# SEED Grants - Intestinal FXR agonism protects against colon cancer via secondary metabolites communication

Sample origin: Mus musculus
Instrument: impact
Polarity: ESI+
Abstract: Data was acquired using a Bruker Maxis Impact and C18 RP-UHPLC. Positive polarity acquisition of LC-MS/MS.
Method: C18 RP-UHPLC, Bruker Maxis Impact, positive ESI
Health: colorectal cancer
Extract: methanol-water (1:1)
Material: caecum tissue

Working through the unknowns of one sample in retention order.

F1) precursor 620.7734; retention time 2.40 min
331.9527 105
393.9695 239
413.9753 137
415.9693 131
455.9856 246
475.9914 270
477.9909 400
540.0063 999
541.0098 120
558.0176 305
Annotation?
Reads as inorganic or metal-containing ion. Confidence 0.80.

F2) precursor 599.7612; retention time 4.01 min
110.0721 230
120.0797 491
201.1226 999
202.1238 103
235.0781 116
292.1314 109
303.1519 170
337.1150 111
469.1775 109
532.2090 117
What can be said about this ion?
By mass alone: 120.0797 C8H10N+.

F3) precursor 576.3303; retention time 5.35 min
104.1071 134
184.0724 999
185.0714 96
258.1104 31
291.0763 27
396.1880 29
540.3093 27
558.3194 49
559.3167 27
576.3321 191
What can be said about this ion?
Ion C28H51NO9P+, likely [M+H]+ of C28H50NO9P; structure open. Class: Glycerophospholipids. Confidence 0.76.
Peak assignments: 104.1071: C5H14NO+; 558.3194: C28H49NO8P+ loss of H2O; 576.3321: C28H51NO9P+ precursor

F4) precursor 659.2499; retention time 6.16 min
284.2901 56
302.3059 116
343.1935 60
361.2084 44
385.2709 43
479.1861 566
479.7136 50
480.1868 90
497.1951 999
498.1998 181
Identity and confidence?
Neutral losses: C6H10O5 to 497.1951, C6H12O6 to 479.1861.

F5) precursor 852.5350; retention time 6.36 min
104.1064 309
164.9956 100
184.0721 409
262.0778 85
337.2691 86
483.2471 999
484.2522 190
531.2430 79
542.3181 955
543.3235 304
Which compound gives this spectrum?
Ion formula probably C46H79NO11P+. Confidence 0.59.
Peak assignments: 104.1064: C5H14NO+; 483.2471: C25H40O7P+

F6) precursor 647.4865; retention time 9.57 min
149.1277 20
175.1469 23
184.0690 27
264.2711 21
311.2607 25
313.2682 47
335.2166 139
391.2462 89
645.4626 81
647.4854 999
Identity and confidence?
By mass alone: 149.1277 C6H17N2O2+.

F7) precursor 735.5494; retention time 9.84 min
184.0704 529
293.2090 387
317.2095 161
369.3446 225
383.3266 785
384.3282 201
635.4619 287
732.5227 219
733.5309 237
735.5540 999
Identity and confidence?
No confident match or formula.

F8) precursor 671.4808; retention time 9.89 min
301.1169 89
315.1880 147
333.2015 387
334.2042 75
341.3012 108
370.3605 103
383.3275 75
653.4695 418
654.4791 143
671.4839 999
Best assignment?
Neutral losses: H2O to 653.4695.
